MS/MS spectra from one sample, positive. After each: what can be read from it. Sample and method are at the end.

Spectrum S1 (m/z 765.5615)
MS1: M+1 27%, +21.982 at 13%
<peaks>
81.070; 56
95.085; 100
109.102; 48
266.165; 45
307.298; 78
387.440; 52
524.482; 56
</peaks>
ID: Tentatively the lipid PC O-36:6 (C44H78NO7P, [M+H]+). The selected precursor is its M+1 isotope peak. tR 823 s. Energy setting: 30.

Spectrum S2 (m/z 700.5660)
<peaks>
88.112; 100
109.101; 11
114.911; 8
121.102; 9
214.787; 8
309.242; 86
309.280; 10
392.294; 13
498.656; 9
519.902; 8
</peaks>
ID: Candidate ion formulas, none certain: C47H74NO3+ (60% of fragment height). Assuming C47H74NO3+: fragments: 392.294 C27H38NO+, 309.242 C19H33O3+, 121.102 C9H13+, 109.101 C8H13+. The spectrum may be mixed. tR 815 s. Energy setting: 30.

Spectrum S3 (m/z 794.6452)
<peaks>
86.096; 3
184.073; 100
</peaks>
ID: Probably PC 35:0, C43H86NO8P, as [M+NH4]+. The selected precursor is its M+1 isotope peak. The spectrum may be mixed. tR 812 s. Energy setting: 30.

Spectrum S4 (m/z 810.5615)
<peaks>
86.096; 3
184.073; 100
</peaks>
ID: Best ion formula, uncertain: C43H82NNaO9P+. This ion alone may not settle the call. The spectrum may be mixed. tR 810 s. Energy setting: 30.

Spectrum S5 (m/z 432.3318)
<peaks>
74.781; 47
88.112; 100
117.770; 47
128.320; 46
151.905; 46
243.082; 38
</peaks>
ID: Best ion formula, uncertain: C23H46NO6+. Much of the strong signal is not assigned to this ion. The spectrum may be mixed. tR 846 s. Energy setting: 30.

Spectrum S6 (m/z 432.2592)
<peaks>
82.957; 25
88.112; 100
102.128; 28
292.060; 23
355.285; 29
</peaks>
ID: By mass alone: 102.128 C6H16N+, 88.112 C5H14N+. The spectrum may be mixed. tR 808 s. Energy setting: 30.

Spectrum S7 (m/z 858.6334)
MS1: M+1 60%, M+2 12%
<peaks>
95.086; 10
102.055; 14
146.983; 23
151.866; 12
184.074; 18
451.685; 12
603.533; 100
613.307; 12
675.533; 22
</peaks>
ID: By mass alone: 102.055 C4H8NO2+, 95.086 C7H11+. tR 815 s. Energy setting: 30.

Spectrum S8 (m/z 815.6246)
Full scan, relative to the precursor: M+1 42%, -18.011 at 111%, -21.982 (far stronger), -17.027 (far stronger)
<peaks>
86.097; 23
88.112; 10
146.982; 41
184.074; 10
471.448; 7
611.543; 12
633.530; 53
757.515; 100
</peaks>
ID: Best ion formula, uncertain: C45H88N2O8P+. This ion alone may not settle the call. Much of the strong signal is not assigned to this ion. tR 808 s. Energy setting: 30.

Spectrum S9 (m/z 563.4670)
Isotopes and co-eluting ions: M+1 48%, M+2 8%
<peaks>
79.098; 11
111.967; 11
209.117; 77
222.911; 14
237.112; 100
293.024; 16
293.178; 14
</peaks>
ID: Best ion formula, uncertain: C35H63O5+. tR 816 s. Energy setting: 30.
Assigned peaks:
237.112 = C13H17O4+
209.117 = C12H17O3+

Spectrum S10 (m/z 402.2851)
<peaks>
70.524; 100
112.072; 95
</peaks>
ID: Best ion formula, uncertain: C21H40NO6+. A better scan would help confirm this. Much of the strong signal is not assigned to this ion. The spectrum may be mixed. tR 846 s. Energy setting: 30.

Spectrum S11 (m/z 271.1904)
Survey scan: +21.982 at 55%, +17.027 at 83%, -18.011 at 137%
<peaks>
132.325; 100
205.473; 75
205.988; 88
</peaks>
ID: Best ion formula, uncertain: C15H27O4+. This ion alone may not settle the call. Much of the strong signal is not assigned to this ion. tR 830 s. Energy setting: 30.

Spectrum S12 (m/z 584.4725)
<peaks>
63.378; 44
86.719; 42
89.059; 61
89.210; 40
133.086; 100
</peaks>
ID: [M+NH4]+ of C30H62O9; a weak lead is CCCCCCCCCCCCCCOCCOCCOCCOCCOCCOCCOCCOCCO or something close to it. Class: Organooxygen compounds. A better scan would help confirm this. tR 794 s. Energy setting: 30.
Possible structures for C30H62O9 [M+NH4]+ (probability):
55% CCCCCCCCCCCCCCOCCOCCOCCOCCOCCOCCOCCOCCO
45% not listed
Assigned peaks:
133.086 = C6H13O3+
89.059 = C4H9O2+

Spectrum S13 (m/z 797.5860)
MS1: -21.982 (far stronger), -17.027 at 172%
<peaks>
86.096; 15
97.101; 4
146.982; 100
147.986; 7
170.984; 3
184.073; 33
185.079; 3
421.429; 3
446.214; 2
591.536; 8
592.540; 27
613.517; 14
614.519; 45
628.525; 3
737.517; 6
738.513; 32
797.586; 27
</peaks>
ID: Losses from the precursor: C3H9N to 738.513. By mass alone: 86.096 C5H12N+. tR 838 s. Energy setting: 30.

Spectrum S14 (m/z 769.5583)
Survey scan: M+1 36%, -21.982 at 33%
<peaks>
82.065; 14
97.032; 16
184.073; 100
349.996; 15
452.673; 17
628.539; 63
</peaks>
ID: Composition C43H79NO8P+; not identified further. Class: Glycerophospholipids. The selected precursor is its M+1 isotope peak. tR 799 s. Energy setting: 30.

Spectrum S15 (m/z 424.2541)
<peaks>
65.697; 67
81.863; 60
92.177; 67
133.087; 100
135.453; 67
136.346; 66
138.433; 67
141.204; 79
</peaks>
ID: Best ion formula, uncertain: C19H38NO9+. This ion alone may not settle the call. Much of the strong signal is not assigned to this ion. The spectrum may be mixed. tR 809 s. Energy setting: 30.

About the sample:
Species: Caenorhabditis elegans
MS platform: Thermo Orbitrap ID-X Tribrid
This injection: method: positive mode lipidomics, C18; material: whole worms (day 1 adults); medium: NGM plates with OP50, 51 mM NaCl; genotype: osm-8(dr170) ptr-23(dr180) double mutant; time: day 1 adult; chromatography: Reversed phase; Thermo Accucore Vanquish C18+ UHPLC (100 x 2.1mm, 1.5um)
Study: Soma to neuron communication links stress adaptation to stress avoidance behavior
